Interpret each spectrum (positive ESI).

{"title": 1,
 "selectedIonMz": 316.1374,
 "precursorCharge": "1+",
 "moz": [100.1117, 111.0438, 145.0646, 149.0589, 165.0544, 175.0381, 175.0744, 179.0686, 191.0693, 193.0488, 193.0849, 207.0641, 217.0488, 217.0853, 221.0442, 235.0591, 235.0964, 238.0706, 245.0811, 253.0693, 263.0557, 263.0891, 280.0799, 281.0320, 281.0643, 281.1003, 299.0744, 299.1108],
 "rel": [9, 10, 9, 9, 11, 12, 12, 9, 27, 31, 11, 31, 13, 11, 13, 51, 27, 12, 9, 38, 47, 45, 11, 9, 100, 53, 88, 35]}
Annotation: C14H22NO7+; most likely C14H18O7 as [M+NH4]+. No structure assigned. RT = 87 s.
Peak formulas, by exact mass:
  111.0438 = C6H7O2+
  145.0646 = C10H9O+
  149.0589 = C9H9O2+
  165.0544 = C9H9O3+
  175.0744 = C11H11O2+
  179.0686 = C10H11O3+
  191.0693 = C11H11O3+
  193.0849 = C11H13O3+
  207.0641 = C11H11O4+
  217.0488 = C12H9O4+
  217.0853 = C13H13O3+
  221.0442 = C11H9O5+
  235.0591 = C12H11O5+
  235.0964 = C13H15O4+
  238.0706 = C11H12NO5+
  253.0693 = C12H13O6+
  281.1003 = C14H17O6+
  299.1108 = C14H19O7+

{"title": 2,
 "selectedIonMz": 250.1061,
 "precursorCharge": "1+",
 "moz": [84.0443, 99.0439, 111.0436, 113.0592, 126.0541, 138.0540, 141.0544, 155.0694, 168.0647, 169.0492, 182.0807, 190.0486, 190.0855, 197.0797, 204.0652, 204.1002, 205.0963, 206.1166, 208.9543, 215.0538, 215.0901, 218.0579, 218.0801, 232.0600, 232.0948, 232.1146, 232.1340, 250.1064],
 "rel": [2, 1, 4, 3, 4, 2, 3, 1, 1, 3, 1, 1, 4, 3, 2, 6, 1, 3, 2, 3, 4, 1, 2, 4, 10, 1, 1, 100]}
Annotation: Composition C13H16NO4+; not identified further. RT = 89 s.
Peak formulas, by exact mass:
  84.0443 = C4H6NO+
  99.0439 = C5H7O2+
  111.0436 = C6H7O2+
  113.0592 = C6H9O2+
  126.0541 = C6H8NO2+
  138.0540 = C7H8NO2+
  141.0544 = C7H9O3+
  155.0694 = C8H11O3+
  168.0647 = C8H10NO3+
  169.0492 = C8H9O4+
  182.0807 = C9H12NO3+
  190.0486 = C10H8NO3+
  190.0855 = C11H12NO2+
  197.0797 = C10H13O4+
  204.0652 = C11H10NO3+
  204.1002 = C12H14NO2+
  206.1166 = C12H16NO2+
  218.0801 = C12H12NO3+
  250.1064 = C13H16NO4+ (precursor)

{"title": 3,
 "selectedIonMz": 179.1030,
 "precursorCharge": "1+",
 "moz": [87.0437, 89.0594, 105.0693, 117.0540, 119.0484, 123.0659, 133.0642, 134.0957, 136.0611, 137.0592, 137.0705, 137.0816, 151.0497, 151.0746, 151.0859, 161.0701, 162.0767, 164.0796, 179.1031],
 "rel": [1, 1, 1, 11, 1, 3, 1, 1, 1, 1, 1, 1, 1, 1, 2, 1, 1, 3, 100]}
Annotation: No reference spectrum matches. Formula: undetermined. Low-mass fragments fit 162.0767 C7H8N5+, 151.0859 C8H11N2O+, 137.0816 C6H9N4+, 137.0705 C7H9N2O+, 136.0611 C5H6N5+, 123.0659 C5H7N4+, 117.0540 C5H9O3+, 105.0693 C8H9+, 87.0437 C4H7O2+. RT = 90 s

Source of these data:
Source given for the study: environmental samples
Acquired on: Q Exactive
Preparation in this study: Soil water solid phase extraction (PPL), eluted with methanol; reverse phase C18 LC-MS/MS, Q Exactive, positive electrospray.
Extract: solid phase extraction (PPL), methanol
Material: soil dissolved organic matter
Method: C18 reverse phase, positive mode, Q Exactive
Project: Soil DOM
Keywords: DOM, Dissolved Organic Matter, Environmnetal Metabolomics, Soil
